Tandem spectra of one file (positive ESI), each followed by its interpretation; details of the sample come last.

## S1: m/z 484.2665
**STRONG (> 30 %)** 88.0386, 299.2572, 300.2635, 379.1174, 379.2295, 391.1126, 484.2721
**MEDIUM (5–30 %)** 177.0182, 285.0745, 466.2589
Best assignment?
Small ions: 88.0386 C3H6NO2+. No formula scored well. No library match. tR 6.5 min.

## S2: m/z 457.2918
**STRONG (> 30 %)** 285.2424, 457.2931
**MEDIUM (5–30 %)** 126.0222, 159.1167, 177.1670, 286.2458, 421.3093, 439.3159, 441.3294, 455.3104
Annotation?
Small ions: 159.1167 C12H15+. No formula scored well. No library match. tR 6.5 min.

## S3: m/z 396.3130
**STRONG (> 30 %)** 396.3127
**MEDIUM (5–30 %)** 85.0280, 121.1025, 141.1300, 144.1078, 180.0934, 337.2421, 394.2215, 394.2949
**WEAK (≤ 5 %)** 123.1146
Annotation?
Ion formula probably C23H42NO4+. A better scan would help confirm this. tR 6.6 min.

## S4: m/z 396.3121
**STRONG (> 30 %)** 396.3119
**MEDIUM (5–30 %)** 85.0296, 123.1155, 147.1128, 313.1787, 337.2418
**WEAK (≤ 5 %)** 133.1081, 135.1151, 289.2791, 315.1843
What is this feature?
Ion formula probably C23H42NO4+. tR 6.6 min.

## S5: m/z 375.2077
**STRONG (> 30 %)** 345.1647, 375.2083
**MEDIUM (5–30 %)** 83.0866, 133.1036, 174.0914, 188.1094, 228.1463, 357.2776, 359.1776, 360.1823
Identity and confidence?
Ion formula probably C24H27N2O2+. tR 6.6 min.

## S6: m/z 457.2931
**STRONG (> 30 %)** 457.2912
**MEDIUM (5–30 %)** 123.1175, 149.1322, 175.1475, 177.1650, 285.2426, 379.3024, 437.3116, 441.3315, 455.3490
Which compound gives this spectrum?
Small ions: 149.1322 C11H17+, 123.1175 C9H15+. No formula scored well. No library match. tR 6.6 min.

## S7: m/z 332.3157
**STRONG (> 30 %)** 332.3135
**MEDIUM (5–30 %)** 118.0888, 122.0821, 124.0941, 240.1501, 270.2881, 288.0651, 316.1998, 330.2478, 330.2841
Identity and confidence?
Ion formula probably C19H42NO3+. A better scan would help confirm this. Much of the strong signal is not assigned to this ion. tR 6.6 min.

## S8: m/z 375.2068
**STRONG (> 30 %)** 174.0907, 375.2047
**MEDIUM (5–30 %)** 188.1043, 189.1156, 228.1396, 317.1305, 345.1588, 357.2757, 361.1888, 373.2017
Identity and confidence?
Possibly a dimer of the ion at 188.1043. No formula scored well. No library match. tR 6.6 min.

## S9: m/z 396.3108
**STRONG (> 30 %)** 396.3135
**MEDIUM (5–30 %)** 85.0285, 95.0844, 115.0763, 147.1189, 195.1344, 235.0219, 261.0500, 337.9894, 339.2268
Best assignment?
Ion formula probably C23H42NO4+. tR 6.6 min.

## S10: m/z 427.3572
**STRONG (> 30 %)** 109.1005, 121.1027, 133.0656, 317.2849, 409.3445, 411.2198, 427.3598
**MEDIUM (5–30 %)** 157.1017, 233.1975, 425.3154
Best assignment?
Composition C29H47O2+; not identified further. tR 6.6 min.

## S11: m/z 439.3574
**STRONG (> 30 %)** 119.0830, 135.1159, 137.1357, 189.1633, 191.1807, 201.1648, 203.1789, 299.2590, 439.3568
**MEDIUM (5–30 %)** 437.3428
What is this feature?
Composition C30H47O2+; not identified further. tR 6.6 min.

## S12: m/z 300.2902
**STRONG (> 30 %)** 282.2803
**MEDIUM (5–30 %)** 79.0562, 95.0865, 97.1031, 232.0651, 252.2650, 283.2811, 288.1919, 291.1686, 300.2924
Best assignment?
Ion C18H38NO2+, likely [M+H]+ of C18H37NO2; structure open. Confidence 0.80. tR 6.7 min.
Fragment ions: 300.2924: precursor; 282.2803: C18H36NO+; 95.0865: C7H11+

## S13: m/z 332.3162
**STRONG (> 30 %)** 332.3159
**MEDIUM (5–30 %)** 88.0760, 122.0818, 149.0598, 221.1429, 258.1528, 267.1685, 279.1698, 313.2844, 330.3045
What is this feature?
Ion formula probably C19H42NO3+. A better scan would help confirm this. tR 6.7 min.

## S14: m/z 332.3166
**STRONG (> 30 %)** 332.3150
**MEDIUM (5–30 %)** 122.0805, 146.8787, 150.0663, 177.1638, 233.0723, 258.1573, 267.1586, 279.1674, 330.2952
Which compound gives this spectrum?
Ion formula probably C19H42NO3+. A better scan would help confirm this. tR 6.7 min.

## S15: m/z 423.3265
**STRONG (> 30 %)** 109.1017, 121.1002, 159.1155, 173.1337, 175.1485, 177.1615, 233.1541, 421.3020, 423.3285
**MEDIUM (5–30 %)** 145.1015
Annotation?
Composition C29H43O2+; not identified further. tR 6.7 min.

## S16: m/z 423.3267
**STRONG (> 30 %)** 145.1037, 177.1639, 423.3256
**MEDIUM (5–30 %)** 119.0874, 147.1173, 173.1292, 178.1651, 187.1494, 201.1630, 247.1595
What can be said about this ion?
Ion formula probably C29H43O2+. tR 6.7 min.

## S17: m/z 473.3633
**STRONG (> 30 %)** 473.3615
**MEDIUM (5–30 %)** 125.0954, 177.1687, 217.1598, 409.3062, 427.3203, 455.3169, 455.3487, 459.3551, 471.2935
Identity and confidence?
Composition C30H49O4+; not identified further. tR 6.8 min.

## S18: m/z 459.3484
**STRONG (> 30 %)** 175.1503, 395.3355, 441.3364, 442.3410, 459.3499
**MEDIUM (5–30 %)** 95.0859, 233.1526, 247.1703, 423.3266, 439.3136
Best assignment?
Ion C29H47O4+, likely [M+H]+ of C29H46O4; structure open. Class: Prenol lipids. Confidence 0.80. tR 6.8 min.
Fragment ions: 459.3499: precursor; 441.3364: C29H45O3+; 423.3266: C29H43O2+; 247.1703: C16H23O2+; 233.1526: C15H21O2+; 95.0859: C7H11+

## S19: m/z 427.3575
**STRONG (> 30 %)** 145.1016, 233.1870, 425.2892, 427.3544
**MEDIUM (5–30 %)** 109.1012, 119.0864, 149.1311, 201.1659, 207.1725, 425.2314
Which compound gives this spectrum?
Composition C29H47O2+; not identified further. tR 6.8 min.

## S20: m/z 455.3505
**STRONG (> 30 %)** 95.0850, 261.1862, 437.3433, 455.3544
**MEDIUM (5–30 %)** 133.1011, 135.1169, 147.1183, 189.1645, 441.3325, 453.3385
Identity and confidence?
Ion formula probably C30H47O3+. Confidence 0.89. tR 6.8 min.
Fragment ions: 455.3544: precursor; 437.3433: C30H45O2+; 261.1862: C17H25O2+; 189.1645: C14H21+; 135.1169: C10H15+; 133.1011: C10H13+; 95.0850: C7H11+

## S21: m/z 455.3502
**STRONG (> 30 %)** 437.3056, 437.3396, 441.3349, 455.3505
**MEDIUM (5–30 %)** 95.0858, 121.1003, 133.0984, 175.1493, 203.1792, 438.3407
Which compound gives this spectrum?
Ion formula probably C30H47O3+. Confidence 0.84. tR 6.8 min.
Fragment ions: 455.3505: precursor; 441.3349: C29H45O3+; 437.3396: C30H45O2+; 203.1792: C15H23+; 175.1493: C13H19+; 121.1003: C9H13+; 95.0858: C7H11+

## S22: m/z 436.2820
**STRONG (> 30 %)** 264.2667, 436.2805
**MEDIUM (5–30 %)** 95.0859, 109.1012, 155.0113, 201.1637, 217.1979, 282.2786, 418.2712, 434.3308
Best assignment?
A weak lead: LPE O-16:2, C21H42NO6P, [M+H]+. A better scan would help confirm this. Confidence 0.54. tR 6.8 min.
Fragment ions: 436.2805: precursor; 418.2712: C21H41NO5P+; 282.2786: C18H36NO+; 264.2667: C18H34N+; 201.1637: C15H21+; 155.0113: C3H8O5P+; 109.1012: C8H13+; 95.0859: C7H11+

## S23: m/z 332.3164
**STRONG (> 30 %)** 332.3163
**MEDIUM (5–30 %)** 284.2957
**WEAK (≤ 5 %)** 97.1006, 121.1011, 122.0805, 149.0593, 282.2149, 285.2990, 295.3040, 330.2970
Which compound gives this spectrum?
Ion formula probably C19H42NO3+. Confidence 0.90. tR 6.8 min.
Fragment ions: 332.3163: precursor; 284.2957: C18H38NO+; 122.0805: C4H12NO3+; 121.1011: C9H13+; 97.1006: C7H13+

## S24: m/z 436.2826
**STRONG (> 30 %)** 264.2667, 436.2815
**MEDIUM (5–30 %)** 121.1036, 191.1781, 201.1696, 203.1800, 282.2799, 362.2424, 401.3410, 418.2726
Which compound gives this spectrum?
A weak lead: LPE O-16:2, C21H42NO6P, [M+H]+. tR 6.8 min.

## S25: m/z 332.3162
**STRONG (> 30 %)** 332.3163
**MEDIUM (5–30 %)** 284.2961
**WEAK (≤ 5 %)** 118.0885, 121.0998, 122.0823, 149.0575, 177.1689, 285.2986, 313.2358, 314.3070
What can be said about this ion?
Ion formula probably C19H42NO3+. A better scan would help confirm this. Confidence 0.70. tR 6.8 min.
Fragment ions: 332.3163: precursor; 314.3070: C19H40NO2+; 284.2961: C18H38NO+; 122.0823: C4H12NO3+

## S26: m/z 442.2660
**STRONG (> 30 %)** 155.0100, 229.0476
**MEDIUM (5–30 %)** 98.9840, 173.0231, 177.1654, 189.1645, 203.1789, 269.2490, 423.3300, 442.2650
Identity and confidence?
No formula scored well. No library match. tR 6.8 min.

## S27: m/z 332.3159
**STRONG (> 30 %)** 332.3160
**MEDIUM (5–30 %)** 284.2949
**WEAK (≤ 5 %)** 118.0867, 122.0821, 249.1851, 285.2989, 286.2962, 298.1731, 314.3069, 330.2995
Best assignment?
Ion C19H42NO3+, likely [M+H]+ of C19H41NO3; structure open. Confidence 0.77. tR 6.9 min.
Ranked candidates for C19H41NO3 [M+H]+: CCCCCCCCCCCCCCC[N+]([O-])(CCO)CCO (in silico), p=0.20; none of these, p=0.80
Fragment ions: 332.3160: precursor; 314.3069: C19H40NO2+; 284.2949: C18H38NO+; 122.0821: C4H12NO3+; 118.0867: C5H12NO2+

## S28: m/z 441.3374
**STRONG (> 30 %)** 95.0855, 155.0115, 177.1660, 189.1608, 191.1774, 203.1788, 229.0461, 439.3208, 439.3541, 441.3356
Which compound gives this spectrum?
Composition C29H45O3+; not identified further. tR 6.9 min.

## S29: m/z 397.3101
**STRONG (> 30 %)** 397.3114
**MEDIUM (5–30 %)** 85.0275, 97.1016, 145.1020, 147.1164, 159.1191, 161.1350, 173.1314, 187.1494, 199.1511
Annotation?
Composition C27H41O2+; not identified further. tR 6.9 min.

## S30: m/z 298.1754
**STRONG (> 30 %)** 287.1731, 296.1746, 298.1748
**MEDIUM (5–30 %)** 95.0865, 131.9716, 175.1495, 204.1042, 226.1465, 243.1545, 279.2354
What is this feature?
Small ions: 95.0865 C7H11+. No formula scored well. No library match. tR 6.9 min.

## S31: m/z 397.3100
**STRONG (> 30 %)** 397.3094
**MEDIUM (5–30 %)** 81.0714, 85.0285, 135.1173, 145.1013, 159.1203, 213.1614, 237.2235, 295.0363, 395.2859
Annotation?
Ion formula probably C27H41O2+. tR 6.9 min.

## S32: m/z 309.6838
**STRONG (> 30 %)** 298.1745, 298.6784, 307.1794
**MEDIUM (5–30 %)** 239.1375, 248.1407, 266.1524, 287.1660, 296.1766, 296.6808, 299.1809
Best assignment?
No formula scored well. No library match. tR 6.9 min.

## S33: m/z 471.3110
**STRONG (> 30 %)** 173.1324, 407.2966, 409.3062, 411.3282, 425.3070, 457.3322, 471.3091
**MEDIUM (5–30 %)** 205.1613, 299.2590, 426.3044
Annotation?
Composition C29H43O5+; not identified further. tR 6.9 min.

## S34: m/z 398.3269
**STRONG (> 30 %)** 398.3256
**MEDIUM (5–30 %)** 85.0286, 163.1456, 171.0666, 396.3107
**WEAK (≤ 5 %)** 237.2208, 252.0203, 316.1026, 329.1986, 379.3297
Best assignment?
Ion formula probably C23H44NO4+. tR 7.0 min.

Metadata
Organism or sample type: Mus musculus
Mass spectrometer: Bruker impact HD (Q-TOF)
Preparation in this study: Untargeted LC-MS/MS on a Bruker impact HD Q-TOF of extracts from maternal and fetal tissues, serum, urine, feces and cecal content.
Time: embryonic day 17.5
Material: cecum
Project: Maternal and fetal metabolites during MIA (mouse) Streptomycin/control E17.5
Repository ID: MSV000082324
